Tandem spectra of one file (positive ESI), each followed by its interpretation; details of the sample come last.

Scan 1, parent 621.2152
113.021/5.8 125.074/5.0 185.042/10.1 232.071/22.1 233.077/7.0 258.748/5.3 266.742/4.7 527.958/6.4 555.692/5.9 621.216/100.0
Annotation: Best ion formula, uncertain: C28H38NaO14+. Confidence 0.81. It comes off at 144 s.
Peak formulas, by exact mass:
621.216 precursor
232.071 C11H13NaO4+•
185.042 C6H10NaO5+
113.021 C3H6NaO3+
Ranked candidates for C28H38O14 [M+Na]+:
COc1cc(C=CCO)cc(OC)c1OC(CO)C(O)c1cc(OC)c(OC2OC(CO)C(O)C(O)C2O)c(OC)c1 (9%)
COc1cc(C(O)C(COC2OC(CO)C(O)C(O)C2O)Oc2c(OC)cc(CC=CO)cc2OC)cc(OC)c1O (8%)
COc1cc(C(O)C(COC2C(O)OC(CO)C(O)C2O)Oc2c(OC)cc(C=CCO)cc2OC)cc(OC)c1O (5%)
COc1cc(C=CCO)cc(OC)c1OC(C)C(O)c1cc(OC)c(OC2OC(CO)C(O)C(O)C2O)c(OC)c1O (in silico) (4%)
COc1cc(OC(CO)C(O)c2cc(OC)c(OC3OC(CO)C(O)C(O)C3O)c(OC)c2)c(OC)cc1C=CCO (3%)
something else (71%)

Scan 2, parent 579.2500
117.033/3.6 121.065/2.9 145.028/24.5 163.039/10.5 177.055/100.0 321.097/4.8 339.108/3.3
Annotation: Candidate ion formulas, none certain: C26H45O10P2+ (score 0.09, explains 100%). It comes off at 178 s.

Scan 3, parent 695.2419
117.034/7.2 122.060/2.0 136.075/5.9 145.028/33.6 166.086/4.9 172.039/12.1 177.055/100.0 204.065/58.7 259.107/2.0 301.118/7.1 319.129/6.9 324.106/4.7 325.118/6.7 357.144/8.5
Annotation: Candidate ion formulas, none certain: C30H39N4O15+ (score 0.11, explains 98%). Small ions: 136.075 C8H10NO+. It comes off at 188 s.

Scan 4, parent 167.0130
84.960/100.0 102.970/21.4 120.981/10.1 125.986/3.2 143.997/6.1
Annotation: Likely inorganic or metal-containing ion. Confidence 0.80. It comes off at 198 s.

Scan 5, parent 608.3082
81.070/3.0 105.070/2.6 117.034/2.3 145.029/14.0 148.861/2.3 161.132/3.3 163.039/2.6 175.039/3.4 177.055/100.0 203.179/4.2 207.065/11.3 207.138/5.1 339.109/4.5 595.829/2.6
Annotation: Candidate ion formulas, none certain: C31H46NO11+ (score 0.54, explains 89%). Top candidate: [M+NH4]+ of C31H42O11. If C31H46NO11+: main product ions: 339.109 C16H19O8+, 207.138 C13H19O2+, 207.065 C11H11O4+, 203.179 C15H23+, 177.055 C10H9O3+, 145.029 C9H5O2+. It comes off at 198 s.

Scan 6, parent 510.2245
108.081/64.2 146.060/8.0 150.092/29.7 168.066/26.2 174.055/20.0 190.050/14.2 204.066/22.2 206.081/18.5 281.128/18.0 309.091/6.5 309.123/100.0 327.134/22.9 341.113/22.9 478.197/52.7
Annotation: Best ion formula, uncertain: C27H32N3O7+. Confidence 0.85. It comes off at 209 s.
Peak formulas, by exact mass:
478.197 C26H28N3O6+ (loss of CH4O)
341.113 C18H17N2O5+
327.134 C18H19N2O4+
309.123 C18H17N2O3+
281.128 C17H17N2O2+
206.081 C11H12NO3+
204.066 C11H10NO3+
190.050 C10H8NO3+
174.055 C10H8NO2+
168.066 C8H10NO3+
150.092 C9H12NO+
146.060 C9H8NO+
108.081 C7H10N+

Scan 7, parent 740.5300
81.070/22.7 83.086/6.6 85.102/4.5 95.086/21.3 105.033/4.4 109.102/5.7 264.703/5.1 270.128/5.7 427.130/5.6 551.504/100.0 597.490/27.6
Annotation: Candidate ion formulas, none certain: C41H74NO10+ (score 0.70, explains 84%). Top candidate: [M+H]+ of C41H73NO10. If C41H74NO10+: fragment formulas: 597.490 C39H65O4+, 551.504 C35H67O4+, 270.128 C20H16N+, 109.102 C8H13+, 105.033 C7H5O+, 95.086 C7H11+, 85.102 C6H13+, 83.086 C6H11+, 81.070 C6H9+. It comes off at 342 s.

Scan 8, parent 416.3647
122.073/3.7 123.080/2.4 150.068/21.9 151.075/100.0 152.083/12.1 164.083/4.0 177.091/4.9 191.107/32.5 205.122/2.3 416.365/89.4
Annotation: Candidate ion formulas, none certain: C24H51NO2P+ (score 0.08, explains 100%). It comes off at 405 s.

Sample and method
Organism or sample type: Cucumis melo (melon)
Instrument: Q Exactive
Material: leaves
Time: 5 days
Treatment: Pseudomonas chlororaphis 1606 alone
Dataset: bacterized leaves
